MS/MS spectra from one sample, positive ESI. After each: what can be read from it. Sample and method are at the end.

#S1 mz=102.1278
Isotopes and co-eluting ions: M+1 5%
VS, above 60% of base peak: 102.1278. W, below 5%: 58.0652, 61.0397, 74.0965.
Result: Likely formula C6H15N ([M+H]+, ion C6H16N+). RT 4.3 min. CE 35.
Chance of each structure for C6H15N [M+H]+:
  0.41 Triethylamine, CCN(CC)CC
  0.13 hexylamine, CCCCCCN
  0.46 something else
Annotated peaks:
  58.0652 C3H8N+ loss of C3H8
  74.0965 C4H12N+ loss of C2H4
  102.1278 C6H16N+ precursor

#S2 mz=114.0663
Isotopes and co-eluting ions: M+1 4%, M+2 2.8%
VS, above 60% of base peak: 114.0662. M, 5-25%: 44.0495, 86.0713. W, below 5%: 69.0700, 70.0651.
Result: Likely formula C4H7N3O ([M+H]+, ion C4H8N3O+). RT 4.2 min. CE 35.
Chance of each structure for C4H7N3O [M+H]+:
  0.14 Creatinine, Cn1cc(O)nc1N
  0.86 something else
Annotated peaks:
  44.0495 C2H6N+ loss of C2H2N2O
  86.0713 C3H8N3+ loss of CO
  114.0662 C4H8N3O+ precursor

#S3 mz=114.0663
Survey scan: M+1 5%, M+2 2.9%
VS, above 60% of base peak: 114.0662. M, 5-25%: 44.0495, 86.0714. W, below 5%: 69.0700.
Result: Likely formula C4H7N3O ([M+H]+, ion C4H8N3O+). RT 4.3 min. CE 35.
Chance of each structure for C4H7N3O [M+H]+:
  0.30 Creatinine, CN1CC(=O)NC1=N
  0.70 something else
Annotated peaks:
  44.0495 C2H6N+ loss of C2H2N2O
  86.0714 C3H8N3+ loss of CO
  114.0662 C4H8N3O+ precursor

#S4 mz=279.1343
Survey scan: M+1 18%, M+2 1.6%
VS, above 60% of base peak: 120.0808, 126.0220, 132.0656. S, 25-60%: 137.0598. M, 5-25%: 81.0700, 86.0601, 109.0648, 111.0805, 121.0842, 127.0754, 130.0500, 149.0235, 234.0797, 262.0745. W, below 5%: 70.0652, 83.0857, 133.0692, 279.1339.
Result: Tentatively NC(Cc1ccccc1)C(=O)N1CC(O)CC1C(=O)O or a related isomer (C14H18N2O4, [M+H]+). RT 4.3 min. CE 35.
Chance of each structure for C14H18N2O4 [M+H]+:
  0.69 NC(Cc1ccccc1)C(=O)N1CC(O)CC1C(=O)O
  0.03 NC(Cc1ccccc1)C(=O)OC1CNC(C(=O)O)C1
  0.28 something else
Annotated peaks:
  70.0652 C4H8N+
  81.0700 C6H9+
  83.0857 C6H11+
  86.0601 C4H8NO+
  109.0648 C7H9O+
  111.0805 C7H11O+
  120.0808 C8H10N+
  127.0754 C7H11O2+
  130.0500 C5H8NO3+
  132.0656 C5H10NO3+
  137.0598 C8H9O2+
  149.0235 C8H5O3+
  279.1339 C14H19N2O4+ precursor

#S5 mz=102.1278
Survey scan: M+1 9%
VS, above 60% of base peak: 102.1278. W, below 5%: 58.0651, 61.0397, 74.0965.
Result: Likely formula C6H15N ([M+H]+, ion C6H16N+). Class: Organonitrogen compounds. RT 4.2 min. CE 35.
Chance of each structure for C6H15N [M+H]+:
  0.41 Triethylamine, CCN(CC)CC
  0.15 hexylamine, CCCCCCN
  0.04 1,3-Dimethylbutylamine, CC(C)CC(C)N
  0.40 something else
Annotated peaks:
  58.0651 C3H8N+ loss of C3H8
  74.0965 C4H12N+ loss of C2H4
  102.1278 C6H16N+ precursor

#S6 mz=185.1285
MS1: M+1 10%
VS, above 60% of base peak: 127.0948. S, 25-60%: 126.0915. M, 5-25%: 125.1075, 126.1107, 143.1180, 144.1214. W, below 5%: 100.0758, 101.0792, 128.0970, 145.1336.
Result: The ion is C9H17N2O2+. A better scan would help confirm this. Much of the strong signal is not assigned to this ion. RT 4.2 min. CE 35.

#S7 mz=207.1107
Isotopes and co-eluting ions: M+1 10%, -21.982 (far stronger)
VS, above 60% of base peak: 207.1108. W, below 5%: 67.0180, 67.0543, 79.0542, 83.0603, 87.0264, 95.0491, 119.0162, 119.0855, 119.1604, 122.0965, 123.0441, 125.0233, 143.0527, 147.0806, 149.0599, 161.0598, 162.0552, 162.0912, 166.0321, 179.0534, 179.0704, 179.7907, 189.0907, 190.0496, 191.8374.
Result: The ion is C9H16N2NaO2+. Another ion of the same compound would help confirm this. RT 4.2 min. CE 35.

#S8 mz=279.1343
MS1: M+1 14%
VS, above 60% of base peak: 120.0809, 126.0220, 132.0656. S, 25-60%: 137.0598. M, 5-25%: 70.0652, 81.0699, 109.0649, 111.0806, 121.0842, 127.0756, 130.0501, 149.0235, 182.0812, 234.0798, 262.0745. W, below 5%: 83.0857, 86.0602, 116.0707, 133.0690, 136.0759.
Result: Tentatively NC(Cc1ccccc1)C(=O)N1CC(O)CC1C(=O)O or a related isomer (C14H18N2O4, [M+H]+). RT 4.2 min. CE 35.
Chance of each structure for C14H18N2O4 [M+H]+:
  0.69 NC(Cc1ccccc1)C(=O)N1CC(O)CC1C(=O)O
  0.03 NC(Cc1ccccc1)C(=O)OC1CNC(C(=O)O)C1
  0.28 something else
Annotated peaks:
  70.0652 C4H8N+
  81.0699 C6H9+
  83.0857 C6H11+
  86.0602 C4H8NO+
  109.0649 C7H9O+
  111.0806 C7H11O+
  120.0809 C8H10N+
  127.0756 C7H11O2+
  130.0501 C5H8NO3+
  132.0656 C5H10NO3+
  137.0598 C8H9O2+
  149.0235 C8H5O3+
  182.0812 C9H12NO3+ loss of C5H7NO

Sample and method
MS platform: Thermo Orbitrap Exploris 480
Study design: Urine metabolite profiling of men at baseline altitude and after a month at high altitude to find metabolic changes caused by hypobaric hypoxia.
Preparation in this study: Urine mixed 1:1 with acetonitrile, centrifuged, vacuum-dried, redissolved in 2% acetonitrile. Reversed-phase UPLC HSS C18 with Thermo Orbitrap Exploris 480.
Sample: run type: pooled QC; chromatography: Reversed phase; ACQUITY UPLC HSS C18 (100 x 2.1mm,1.8um); sample source: Solvent Mixture
Data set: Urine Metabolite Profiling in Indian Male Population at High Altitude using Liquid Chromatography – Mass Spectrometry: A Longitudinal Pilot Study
